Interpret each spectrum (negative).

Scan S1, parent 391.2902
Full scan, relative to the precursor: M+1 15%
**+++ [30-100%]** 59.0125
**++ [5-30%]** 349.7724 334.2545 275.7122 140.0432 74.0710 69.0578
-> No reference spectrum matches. No formula scored well. Eluted at 3.7 min. Energy setting: 24.

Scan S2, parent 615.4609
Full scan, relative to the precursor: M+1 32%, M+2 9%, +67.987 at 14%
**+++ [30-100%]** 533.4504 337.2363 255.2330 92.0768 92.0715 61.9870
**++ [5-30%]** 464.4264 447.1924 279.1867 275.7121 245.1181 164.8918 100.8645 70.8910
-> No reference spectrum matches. Ranked ion formulas (unconfirmed): C33H63N2O8-, score 0.35. Eluted at 9.1 min. Energy setting: 24.

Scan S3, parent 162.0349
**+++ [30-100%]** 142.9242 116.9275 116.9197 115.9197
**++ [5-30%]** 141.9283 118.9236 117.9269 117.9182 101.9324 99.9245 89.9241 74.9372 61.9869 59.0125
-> Reads as inorganic or metal-containing ion. The spectrum may be mixed. Eluted at 5.6 min. Energy setting: 24.

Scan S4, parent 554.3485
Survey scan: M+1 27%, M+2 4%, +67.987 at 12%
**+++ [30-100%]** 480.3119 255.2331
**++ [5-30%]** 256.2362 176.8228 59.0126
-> Likely the lipid LPC 16:0 (C24H50NO7P, [M+CH3COO]-). Eluted at 7.6 min. Energy setting: 24.
Fragment ions: 480.3119 C23H47NO7P- (loss of C3H6O2); 255.2331 C16H31O2-; 59.0126 C2H3O2-

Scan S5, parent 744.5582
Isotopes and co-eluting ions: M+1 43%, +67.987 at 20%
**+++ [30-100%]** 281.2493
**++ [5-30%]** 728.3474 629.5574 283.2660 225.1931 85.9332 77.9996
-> Likely the lipid PE 36:1 (C41H80NO8P, [M-H]-). Eluted at 8.5 min. Energy setting: 24.
Fragment ions: 283.2660 C18H35O2-; 281.2493 C18H33O2-; 77.9996 C4NO-

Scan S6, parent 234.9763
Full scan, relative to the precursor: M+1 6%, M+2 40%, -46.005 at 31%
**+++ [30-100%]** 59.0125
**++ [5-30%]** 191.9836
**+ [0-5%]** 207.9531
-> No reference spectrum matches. Ranked ion formulas (unconfirmed): C6H4ClN2O6-, score 0.45. Eluted at 5.5 min. Energy setting: 24.

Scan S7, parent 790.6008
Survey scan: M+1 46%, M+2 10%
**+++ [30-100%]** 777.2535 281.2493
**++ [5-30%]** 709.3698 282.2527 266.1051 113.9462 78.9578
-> Tentative composition C43H85NO9P-. Eluted at 9.1 min. Energy setting: 24.
Fragment ions: 281.2493 C18H33O2-; 266.1051 C13H16NO5-; 78.9578 O3P-

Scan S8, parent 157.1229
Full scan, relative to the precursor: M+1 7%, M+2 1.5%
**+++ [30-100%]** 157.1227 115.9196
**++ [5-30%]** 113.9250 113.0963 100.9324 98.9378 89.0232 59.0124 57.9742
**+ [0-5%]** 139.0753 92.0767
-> Tentative composition C9H17O2-. Some main peaks are unassigned, so the spectrum may be mixed. Eluted at 6.1 min. Energy setting: 24.

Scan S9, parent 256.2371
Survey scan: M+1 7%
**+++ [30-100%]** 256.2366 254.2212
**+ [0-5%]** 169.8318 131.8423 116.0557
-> Tentative composition C16H31O2-. What was isolated is the M+1 isotope of that ion. Eluted at 8.2 min. Energy setting: 24.

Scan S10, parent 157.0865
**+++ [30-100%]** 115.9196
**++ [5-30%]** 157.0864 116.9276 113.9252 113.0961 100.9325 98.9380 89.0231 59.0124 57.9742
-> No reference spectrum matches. No formula scored well. The spectrum may be mixed. Eluted at 7.0 min. Energy setting: 24.

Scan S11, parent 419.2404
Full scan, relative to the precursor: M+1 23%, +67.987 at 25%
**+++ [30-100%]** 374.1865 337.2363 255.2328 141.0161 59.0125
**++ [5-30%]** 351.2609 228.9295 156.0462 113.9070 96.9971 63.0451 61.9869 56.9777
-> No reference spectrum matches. No formula scored well. Eluted at 9.1 min. Energy setting: 24.

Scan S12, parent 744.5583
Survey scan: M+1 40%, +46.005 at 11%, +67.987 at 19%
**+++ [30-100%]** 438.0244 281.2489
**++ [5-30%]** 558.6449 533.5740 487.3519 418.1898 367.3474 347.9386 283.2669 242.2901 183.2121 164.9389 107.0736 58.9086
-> Ion C41H79NO8P-, likely [M-H]- of C41H80NO8P; structure open. Eluted at 7.9 min. Energy setting: 24.

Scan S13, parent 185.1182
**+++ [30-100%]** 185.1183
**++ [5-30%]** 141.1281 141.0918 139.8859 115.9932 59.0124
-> Ion C10H17O3-, likely [M-H]- of C10H18O3; structure open. The spectrum may be mixed. Eluted at 3.5 min. Energy setting: 24.
Fragment ions: 185.1183 C10H17O3- (precursor); 141.1281 C9H17O- (loss of CO2); 141.0918 C8H13O2- (loss of C2H4O)
Possible structures for C10H18O3 [M-H]- (probability): 17% 2-Oxodecanoic acid, CCCCCCCCC(=O)C(=O)O; 9% 3-oxodecanoic acid, CCCCCCCC(=O)CC(=O)O; 74% other

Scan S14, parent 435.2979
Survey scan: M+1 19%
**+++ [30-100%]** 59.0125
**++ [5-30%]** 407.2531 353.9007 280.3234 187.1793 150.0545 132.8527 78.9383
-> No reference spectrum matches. Ranked ion formulas (unconfirmed): C22H43O8-, score 0.14. Eluted at 7.5 min. Energy setting: 24.

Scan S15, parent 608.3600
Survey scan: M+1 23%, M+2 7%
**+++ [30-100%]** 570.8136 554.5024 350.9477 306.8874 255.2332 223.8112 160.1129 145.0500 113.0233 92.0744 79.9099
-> A weak lead: PC 21:1;O2, C29H56NO10P, [M-H]-. Some main peaks are unassigned, so the spectrum may be mixed. Eluted at 6.3 min. Energy setting: 24.

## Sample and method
Organism: Homo sapiens
MS platform: Thermo Q Exactive Orbitrap
Preparation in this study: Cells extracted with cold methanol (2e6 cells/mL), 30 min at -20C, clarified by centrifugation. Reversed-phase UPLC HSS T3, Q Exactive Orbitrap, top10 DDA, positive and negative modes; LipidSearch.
Study design: Untargeted lipidomics of three human cell types (THP1, K562 and mobilized peripheral blood CD34+ cells) at baseline, focusing on phospholipids relevant to endosomal antiviral immunity. The design compares cell types, each with three replicates, in both ionisation polarities.
Strain: mobilized peripheral blood CD34+ cells
Material: cultured cells
Sample: group: mPB-CD34+; chromatography: Reversed phase; ACQUITY UPLC HSS T3 (150 x 2.1mm,1.8um)
Project: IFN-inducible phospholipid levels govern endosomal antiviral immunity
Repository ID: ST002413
